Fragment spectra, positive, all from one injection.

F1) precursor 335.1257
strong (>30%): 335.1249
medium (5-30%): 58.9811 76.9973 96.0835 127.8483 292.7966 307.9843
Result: The ion is C19H20NaO4+. This ion alone may not settle the call. It comes off at 5.6 min.

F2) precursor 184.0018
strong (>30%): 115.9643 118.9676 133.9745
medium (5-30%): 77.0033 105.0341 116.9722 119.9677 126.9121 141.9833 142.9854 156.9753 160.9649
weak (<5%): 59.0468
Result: Likely inorganic or metal-containing ion. Estimated probability 0.80. It comes off at 5.6 min.

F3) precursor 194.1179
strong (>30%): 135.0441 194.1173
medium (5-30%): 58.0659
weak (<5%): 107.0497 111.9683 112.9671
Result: Tentatively (4-carboxyphenyl)methyl-trimethylazanium, C[N+](C)(C)Cc1ccc(C(=O)O)cc1 (C11H16NO2, [M]+). Estimated probability 0.58. It comes off at 5.7 min.
Possible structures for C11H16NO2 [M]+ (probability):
  (4-carboxyphenyl)methyl-trimethylazanium, C[N+](C)(C)Cc1ccc(C(=O)O)cc1, p=0.58
  (3-carboxyphenyl)methyl-trimethylazanium, C[N+](C)(C)Cc1cccc(C(=O)O)c1, p=0.06
  other, p=0.36
Peaks:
  194.1173 = precursor
  135.0441 = C8H7O2+ loss of C3H9N
  107.0497 = C7H7O+ loss of C4H9NO
  58.0659 = C3H8N+ loss of C8H8O2

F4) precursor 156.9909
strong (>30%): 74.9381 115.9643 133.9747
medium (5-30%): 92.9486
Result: Likely inorganic or metal-containing ion. Estimated probability 0.80. It comes off at 5.8 min.

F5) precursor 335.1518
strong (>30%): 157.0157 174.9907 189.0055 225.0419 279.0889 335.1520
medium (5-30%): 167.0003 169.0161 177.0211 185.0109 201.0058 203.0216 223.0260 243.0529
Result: Likely nickel adduct ion: NiC16H27N3O+. Estimated probability 0.84. It comes off at 6.2 min.

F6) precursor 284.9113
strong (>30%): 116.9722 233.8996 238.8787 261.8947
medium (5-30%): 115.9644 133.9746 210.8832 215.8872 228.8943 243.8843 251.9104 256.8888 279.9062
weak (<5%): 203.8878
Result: Likely inorganic or metal-containing ion. Estimated probability 0.80. It comes off at 6.2 min.

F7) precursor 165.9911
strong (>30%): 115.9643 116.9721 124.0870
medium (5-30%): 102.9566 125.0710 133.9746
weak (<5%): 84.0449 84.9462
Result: Likely inorganic or metal-containing ion. Estimated probability 0.80. It comes off at 6.2 min.

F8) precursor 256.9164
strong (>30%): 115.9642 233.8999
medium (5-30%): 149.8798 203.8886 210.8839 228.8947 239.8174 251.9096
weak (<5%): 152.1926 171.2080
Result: Likely inorganic or metal-containing ion. Estimated probability 0.80. It comes off at 6.3 min.

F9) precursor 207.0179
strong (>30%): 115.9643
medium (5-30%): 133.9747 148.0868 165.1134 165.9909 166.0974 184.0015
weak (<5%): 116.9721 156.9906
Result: Unassigned. It comes off at 6.3 min.

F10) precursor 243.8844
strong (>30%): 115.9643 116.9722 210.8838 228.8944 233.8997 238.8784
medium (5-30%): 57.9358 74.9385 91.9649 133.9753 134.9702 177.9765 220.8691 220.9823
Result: Likely inorganic or metal-containing ion. Estimated probability 0.80. It comes off at 6.3 min.

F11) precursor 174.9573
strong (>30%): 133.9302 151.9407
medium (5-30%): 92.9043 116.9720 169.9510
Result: Likely inorganic or metal-containing ion. Estimated probability 0.80. It comes off at 6.3 min.

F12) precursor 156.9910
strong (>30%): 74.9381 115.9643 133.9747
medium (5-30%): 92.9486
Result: Likely inorganic or metal-containing ion. Estimated probability 0.80. It comes off at 6.3 min.

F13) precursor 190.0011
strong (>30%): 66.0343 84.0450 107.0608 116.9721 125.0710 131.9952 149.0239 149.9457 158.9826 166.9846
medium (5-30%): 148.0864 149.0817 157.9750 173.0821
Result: Mass differences fit CH4O to 157.9750. It comes off at 6.4 min.

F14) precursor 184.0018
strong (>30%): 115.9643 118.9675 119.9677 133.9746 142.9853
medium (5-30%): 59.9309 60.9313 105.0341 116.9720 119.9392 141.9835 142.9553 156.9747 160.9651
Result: Likely inorganic or metal-containing ion. Estimated probability 0.80. It comes off at 6.4 min.

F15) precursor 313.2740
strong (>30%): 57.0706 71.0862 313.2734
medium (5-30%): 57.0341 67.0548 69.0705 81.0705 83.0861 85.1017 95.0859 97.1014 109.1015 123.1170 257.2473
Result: Likely the lipid MG 16:0 (C19H38O4, [M+H-H2O]+). Estimated probability 0.84. It comes off at 6.4 min.
Peaks:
  313.2734 = precursor
  257.2473 = C16H33O2+ loss of C3H4O
  123.1170 = C9H15+ loss of C10H22O3
  109.1015 = C8H13+
  97.1014 = C7H13+
  95.0859 = C7H11+
  85.1017 = C6H13+
  83.0861 = C6H11+
  81.0705 = C6H9+
  71.0862 = C5H11+
  69.0705 = C5H9+
  67.0548 = C5H7+
  57.0706 = C4H9+
  57.0341 = C3H5O+

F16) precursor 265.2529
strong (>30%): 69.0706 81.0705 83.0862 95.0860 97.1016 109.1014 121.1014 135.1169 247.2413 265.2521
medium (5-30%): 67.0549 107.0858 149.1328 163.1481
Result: The ion is C18H33O+. Class: Fatty Acyls. Estimated probability 1.00. It comes off at 6.4 min.
Peaks:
  265.2521 = precursor
  163.1481 = C12H19+ loss of C6H14O
  149.1328 = C11H17+ loss of C7H16O
  135.1169 = C10H15+ loss of C8H18O
  121.1014 = C9H13+ loss of C9H20O
  109.1014 = C8H13+ loss of C10H20O
  107.0858 = C8H11+ loss of C10H22O
  97.1016 = C7H13+ loss of C11H20O
  95.0860 = C7H11+ loss of C11H22O
  83.0862 = C6H11+ loss of C12H22O
  81.0705 = C6H9+ loss of C12H24O
  69.0706 = C5H9+ loss of C13H24O
  67.0549 = C5H7+ loss of C13H26O

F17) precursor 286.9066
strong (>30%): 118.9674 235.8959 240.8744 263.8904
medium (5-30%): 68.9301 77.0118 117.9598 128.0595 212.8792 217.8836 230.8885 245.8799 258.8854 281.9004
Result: Likely inorganic or metal-containing ion. Estimated probability 0.80. It comes off at 6.4 min.

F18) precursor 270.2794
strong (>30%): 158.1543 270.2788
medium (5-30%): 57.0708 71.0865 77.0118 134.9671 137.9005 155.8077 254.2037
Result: The ion is C17H36NO+. This scan alone may not settle the call. Estimated probability 0.91. It comes off at 6.5 min.
Possible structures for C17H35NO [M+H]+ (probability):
  Capsi-amide, CC(=O)NCCCCCCCCCCCCC(C)C, p=0.09
  7-methyl-N-octyloctanamide, CCCCCCCCNC(=O)CCCCCC(C)C, p=0.08
  N-octylnonanamide, CCCCCCCCNC(=O)CCCCCCCC, p=0.05
  N-Methyl hexadecanamide, CCCCCCCCCCCCCCCC(=O)NC, p=0.03
  other, p=0.75
Peaks:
  270.2788 = precursor
  158.1543 = C9H20NO+ loss of C8H16
  71.0865 = C5H11+ loss of C12H25NO
  57.0708 = C4H9+

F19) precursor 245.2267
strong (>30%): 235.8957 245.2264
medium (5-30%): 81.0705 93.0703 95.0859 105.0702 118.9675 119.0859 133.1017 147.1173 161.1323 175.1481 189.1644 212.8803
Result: The ion is C18H29+. May be an in-source fragment. Estimated probability 0.96. It comes off at 6.5 min.
Peaks:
  245.2264 = precursor
  189.1644 = C14H21+ loss of C4H8
  175.1481 = C13H19+ loss of C5H10
  161.1323 = C12H17+ loss of C6H12
  147.1173 = C11H15+ loss of C7H14
  133.1017 = C10H13+ loss of C8H16
  119.0859 = C9H11+ loss of C9H18
  105.0702 = C8H9+ loss of C10H20
  95.0859 = C7H11+ loss of C11H18
  93.0703 = C7H9+ loss of C11H20
  81.0705 = C6H9+ loss of C12H20

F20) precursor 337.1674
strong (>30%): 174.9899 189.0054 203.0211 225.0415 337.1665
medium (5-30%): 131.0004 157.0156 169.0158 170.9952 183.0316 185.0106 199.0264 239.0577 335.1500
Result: Likely metal adduct ion. Estimated probability 0.88. It comes off at 6.5 min.

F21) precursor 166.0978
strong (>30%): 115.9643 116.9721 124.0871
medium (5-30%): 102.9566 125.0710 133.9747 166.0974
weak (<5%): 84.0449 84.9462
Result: The ion is C8H12N3O+. This scan alone may not settle the call. Some main peaks are unassigned, so the spectrum may be mixed. It comes off at 6.5 min.

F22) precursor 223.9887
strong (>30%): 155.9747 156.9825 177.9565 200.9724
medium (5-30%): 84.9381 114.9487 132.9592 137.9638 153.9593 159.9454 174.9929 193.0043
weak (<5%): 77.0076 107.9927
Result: Likely inorganic or metal-containing ion. Estimated probability 0.80. It comes off at 6.6 min.

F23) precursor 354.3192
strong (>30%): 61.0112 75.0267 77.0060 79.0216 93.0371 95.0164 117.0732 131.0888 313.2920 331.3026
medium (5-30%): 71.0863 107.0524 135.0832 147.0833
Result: No confident match or formula. It comes off at 6.6 min.

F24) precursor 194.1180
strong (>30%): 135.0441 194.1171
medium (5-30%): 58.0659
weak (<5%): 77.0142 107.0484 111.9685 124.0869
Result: Tentatively (4-carboxyphenyl)methyl-trimethylazanium, C[N+](C)(C)Cc1ccc(C(=O)O)cc1 (C11H16NO2, [M]+). Estimated probability 0.58. It comes off at 6.8 min.
Possible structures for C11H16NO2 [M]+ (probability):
  (4-carboxyphenyl)methyl-trimethylazanium, C[N+](C)(C)Cc1ccc(C(=O)O)cc1, p=0.58
  (3-carboxyphenyl)methyl-trimethylazanium, C[N+](C)(C)Cc1cccc(C(=O)O)c1, p=0.06
  other, p=0.36
Peaks:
  194.1171 = precursor
  135.0441 = C8H7O2+ loss of C3H9N
  107.0484 = C7H7O+ loss of C4H9NO
  58.0659 = C3H8N+ loss of C8H8O2

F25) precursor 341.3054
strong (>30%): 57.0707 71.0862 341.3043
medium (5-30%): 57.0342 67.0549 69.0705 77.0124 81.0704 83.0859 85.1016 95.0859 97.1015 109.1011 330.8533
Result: Likely the lipid MG 18:0 (C21H42O4, [M+H-H2O]+). Estimated probability 0.80. It comes off at 6.8 min.
Peaks:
  341.3043 = precursor
  109.1011 = C8H13+
  97.1015 = C7H13+
  95.0859 = C7H11+
  85.1016 = C6H13+
  83.0859 = C6H11+
  81.0704 = C6H9+
  71.0862 = C5H11+
  69.0705 = C5H9+
  67.0549 = C5H7+
  57.0707 = C4H9+
  57.0342 = C3H5O+

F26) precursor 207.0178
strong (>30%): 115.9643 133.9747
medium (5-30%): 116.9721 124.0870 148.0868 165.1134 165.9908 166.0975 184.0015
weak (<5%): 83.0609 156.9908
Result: Unassigned. It comes off at 6.8 min.

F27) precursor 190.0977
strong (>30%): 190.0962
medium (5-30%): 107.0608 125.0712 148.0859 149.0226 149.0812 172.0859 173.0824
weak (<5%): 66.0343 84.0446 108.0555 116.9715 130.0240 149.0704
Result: By mass alone: 108.0555 C5H6N3+, 107.0608 C6H7N2+, 84.0446 C4H6NO+, 66.0343 C4H4N+. It comes off at 6.8 min.

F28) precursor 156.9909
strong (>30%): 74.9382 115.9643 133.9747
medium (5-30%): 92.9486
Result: Likely inorganic or metal-containing ion. Estimated probability 0.80. It comes off at 6.8 min.

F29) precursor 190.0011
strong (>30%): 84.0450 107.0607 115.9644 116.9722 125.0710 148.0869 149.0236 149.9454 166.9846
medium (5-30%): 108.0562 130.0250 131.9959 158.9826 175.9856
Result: Not annotated. It comes off at 6.9 min.

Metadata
Sample origin: Homo sapiens
Mass spectrometer: Q Exactive
Extract: methanol-water (1:1)
Method: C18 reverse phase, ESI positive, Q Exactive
Time: visit T3
Treatment: anti-inflammatory diet
Material: blood plasma
Clinical group: rheumatoid arthritis
Data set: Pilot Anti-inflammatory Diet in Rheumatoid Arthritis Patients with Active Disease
